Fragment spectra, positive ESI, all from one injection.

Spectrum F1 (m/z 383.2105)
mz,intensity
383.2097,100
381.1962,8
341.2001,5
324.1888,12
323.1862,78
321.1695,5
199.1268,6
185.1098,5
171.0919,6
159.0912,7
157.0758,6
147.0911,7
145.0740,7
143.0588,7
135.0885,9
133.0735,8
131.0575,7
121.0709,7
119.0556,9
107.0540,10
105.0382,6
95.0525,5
Small ions: 171.0919 C11H11N2+, 159.0912 C10H11N2+, 157.0758 C10H9N2+, 147.0911 C9H11N2+. Retention time: 6.0 min.

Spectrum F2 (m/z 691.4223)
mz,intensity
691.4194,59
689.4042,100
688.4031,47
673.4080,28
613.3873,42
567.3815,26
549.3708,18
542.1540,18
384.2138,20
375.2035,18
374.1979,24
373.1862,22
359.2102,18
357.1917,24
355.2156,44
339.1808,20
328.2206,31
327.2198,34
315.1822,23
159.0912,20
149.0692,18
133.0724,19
Best ion formula, uncertain: C42H59O8+. A better scan would help confirm this. Retention time: 6.0 min.

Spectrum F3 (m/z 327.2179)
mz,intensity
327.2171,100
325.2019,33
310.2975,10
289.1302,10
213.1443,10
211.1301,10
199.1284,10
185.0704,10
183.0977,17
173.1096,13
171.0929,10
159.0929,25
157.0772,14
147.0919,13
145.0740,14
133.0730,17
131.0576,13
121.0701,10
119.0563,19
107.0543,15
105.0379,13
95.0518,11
Small ions: 147.0919 C9H11N2+. Retention time: 6.0 min.

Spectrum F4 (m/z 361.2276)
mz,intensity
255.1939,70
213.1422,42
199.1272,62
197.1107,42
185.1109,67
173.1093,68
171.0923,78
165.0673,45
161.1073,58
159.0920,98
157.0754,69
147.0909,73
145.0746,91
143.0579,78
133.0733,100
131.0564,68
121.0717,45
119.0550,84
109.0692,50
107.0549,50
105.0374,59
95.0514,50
Small ions: 171.0923 C11H11N2+, 161.1073 C10H13N2+, 159.0920 C10H11N2+. Often a marker: 159.0920 (tryptophan immonium); isomers are possible. Retention time: 6.1 min.

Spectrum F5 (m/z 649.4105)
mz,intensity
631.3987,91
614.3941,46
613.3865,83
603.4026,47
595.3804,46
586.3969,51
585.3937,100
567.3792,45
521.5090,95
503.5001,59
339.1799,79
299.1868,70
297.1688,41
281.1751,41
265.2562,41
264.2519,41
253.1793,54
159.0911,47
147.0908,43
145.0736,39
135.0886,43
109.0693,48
Best ion formula, uncertain: C40H57O7+. A better scan would help confirm this. Retention time: 6.1 min.

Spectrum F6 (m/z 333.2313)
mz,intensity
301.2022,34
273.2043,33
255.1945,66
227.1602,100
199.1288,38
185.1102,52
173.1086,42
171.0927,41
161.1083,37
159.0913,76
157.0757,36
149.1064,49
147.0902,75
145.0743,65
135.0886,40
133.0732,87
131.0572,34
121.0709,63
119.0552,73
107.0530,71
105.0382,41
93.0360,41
Small ions: 159.0913 C10H11N2+, 157.0757 C10H9N2+. Often a marker: 159.0913 (tryptophan immonium); isomers are possible. Retention time: 6.1 min.

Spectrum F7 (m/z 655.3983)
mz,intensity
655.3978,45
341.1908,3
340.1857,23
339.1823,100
The ion is C40H56NaO6+. Retention time: 6.1 min.

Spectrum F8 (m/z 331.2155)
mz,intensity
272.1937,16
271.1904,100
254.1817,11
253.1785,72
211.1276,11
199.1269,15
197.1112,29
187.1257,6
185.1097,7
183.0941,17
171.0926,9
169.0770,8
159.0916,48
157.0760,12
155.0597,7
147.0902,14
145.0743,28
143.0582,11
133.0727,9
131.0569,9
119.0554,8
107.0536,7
Small ions: 159.0916 C10H11N2+, 157.0760 C10H9N2+. Often a marker: 159.0916 (tryptophan immonium); isomers are possible. Retention time: 6.1 min.

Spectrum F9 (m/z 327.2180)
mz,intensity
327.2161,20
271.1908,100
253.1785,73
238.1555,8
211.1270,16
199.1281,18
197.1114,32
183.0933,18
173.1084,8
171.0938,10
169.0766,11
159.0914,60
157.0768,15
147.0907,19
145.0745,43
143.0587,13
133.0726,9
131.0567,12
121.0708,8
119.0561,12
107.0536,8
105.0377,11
Small ions: 169.0766 C11H9N2+, 159.0914 C10H11N2+. Often a marker: 159.0914 (tryptophan immonium); isomers are possible. Retention time: 6.1 min.

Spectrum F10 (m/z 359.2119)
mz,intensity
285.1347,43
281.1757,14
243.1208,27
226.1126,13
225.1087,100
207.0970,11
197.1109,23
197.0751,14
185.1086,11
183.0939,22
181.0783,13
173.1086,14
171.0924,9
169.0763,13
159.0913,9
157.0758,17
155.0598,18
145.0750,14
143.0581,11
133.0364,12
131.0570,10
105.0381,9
Small ions: 159.0913 C10H11N2+, 157.0758 C10H9N2+. Retention time: 6.2 min.

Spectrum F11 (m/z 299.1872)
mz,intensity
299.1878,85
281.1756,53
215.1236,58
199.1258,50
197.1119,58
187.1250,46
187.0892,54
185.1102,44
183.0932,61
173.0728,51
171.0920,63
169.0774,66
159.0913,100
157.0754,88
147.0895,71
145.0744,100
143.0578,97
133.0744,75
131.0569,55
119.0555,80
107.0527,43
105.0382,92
Neutral losses: H2O to 281.1756. Small ions: 171.0920 C11H11N2+, 159.0913 C10H11N2+. Often a marker: 159.0913 (tryptophan immonium); isomers are possible. Retention time: 6.2 min.

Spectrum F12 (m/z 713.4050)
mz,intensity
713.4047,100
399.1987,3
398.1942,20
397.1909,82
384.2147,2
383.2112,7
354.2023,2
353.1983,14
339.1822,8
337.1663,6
Best ion formula, uncertain: C42H58NaO8+. Another ion of the same compound would help confirm this. Retention time: 6.2 min.

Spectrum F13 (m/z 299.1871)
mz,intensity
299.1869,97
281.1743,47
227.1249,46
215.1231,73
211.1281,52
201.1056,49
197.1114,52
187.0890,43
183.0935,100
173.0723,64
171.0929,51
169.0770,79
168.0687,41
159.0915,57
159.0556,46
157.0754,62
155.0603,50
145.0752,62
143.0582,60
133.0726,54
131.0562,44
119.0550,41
Small ions: 159.0915 C10H11N2+. Often a marker: 159.0915 (tryptophan immonium); isomers are possible. Retention time: 6.2 min.

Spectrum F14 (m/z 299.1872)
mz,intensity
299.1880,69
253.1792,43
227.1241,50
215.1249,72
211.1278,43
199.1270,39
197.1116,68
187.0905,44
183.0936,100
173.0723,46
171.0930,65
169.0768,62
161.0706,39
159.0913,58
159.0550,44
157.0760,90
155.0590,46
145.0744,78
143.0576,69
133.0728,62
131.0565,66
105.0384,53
Small ions: 159.0913 C10H11N2+, 157.0760 C10H9N2+. Often a marker: 159.0913 (tryptophan immonium); isomers are possible. Retention time: 6.2 min.

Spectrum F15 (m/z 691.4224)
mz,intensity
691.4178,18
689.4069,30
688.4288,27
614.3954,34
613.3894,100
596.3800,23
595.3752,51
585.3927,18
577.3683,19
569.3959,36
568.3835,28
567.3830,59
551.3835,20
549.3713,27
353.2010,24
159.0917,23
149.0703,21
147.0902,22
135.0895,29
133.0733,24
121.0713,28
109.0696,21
Best ion formula, uncertain: C42H59O8+. A better scan would help confirm this. Some main peaks are unassigned, so the spectrum may be mixed. Retention time: 6.2 min.

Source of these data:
Organism: Sarcophyton glaucum
Instrument: maXis
Sample: material: soft coral tissue, dried; genotype: clade F; extract: dichloromethane-methanol (1:1); latitude and longitude as deposited: 6.98 N, 134.22 E; method: C18 reverse phase, ESI positive, maXis
Project: Sarcophyton coral samples from Palau
MassIVE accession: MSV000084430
